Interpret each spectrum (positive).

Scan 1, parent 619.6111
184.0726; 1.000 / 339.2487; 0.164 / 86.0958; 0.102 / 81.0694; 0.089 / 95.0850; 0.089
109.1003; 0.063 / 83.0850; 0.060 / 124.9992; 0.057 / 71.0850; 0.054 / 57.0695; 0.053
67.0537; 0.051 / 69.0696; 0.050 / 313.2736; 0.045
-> Fragments with one fitting formula: 109.1003 C8H13+, 95.0850 C7H11+, 86.0958 C5H12N+, 83.0850 C6H11+, 81.0694 C6H9+, 71.0850 C5H11+, 69.0696 C5H9+, 67.0537 C5H7+, 57.0695 C4H9+. No formula scored well. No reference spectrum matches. RT 14.2 min.

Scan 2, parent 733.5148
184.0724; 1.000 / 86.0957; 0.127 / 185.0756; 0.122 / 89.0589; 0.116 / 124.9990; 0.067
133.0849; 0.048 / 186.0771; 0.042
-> Fragments with one fitting formula: 89.0589 C4H9O2+, 86.0957 C5H12N+. No formula scored well. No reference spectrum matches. RT 14.2 min.

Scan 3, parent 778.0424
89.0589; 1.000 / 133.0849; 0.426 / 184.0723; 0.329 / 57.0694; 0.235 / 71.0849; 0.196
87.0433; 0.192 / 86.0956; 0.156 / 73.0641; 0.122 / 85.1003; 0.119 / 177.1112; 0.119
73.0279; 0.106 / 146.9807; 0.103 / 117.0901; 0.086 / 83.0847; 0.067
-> Fragments with one fitting formula: 133.0849 C6H13O3+, 117.0901 C6H13O2+, 89.0589 C4H9O2+, 87.0433 C4H7O2+, 86.0956 C5H12N+, 85.1003 C6H13+, 83.0847 C6H11+, 73.0641 C4H9O+, 73.0279 C3H5O2+, 71.0849 C5H11+, 57.0694 C4H9+. No formula scored well. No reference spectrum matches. RT 14.2 min.

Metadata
Sample origin: Homo sapiens
MS platform: Orbitrap Fusion Lumos
Preparation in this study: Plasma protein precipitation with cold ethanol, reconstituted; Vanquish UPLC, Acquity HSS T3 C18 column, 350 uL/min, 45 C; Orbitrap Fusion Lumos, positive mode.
Group: suite 1 material B
Method: C18 HSS T3, positive mode
Extract: cold ethanol protein precipitation
Material: plasma (NIST RM 8231 suite)
Data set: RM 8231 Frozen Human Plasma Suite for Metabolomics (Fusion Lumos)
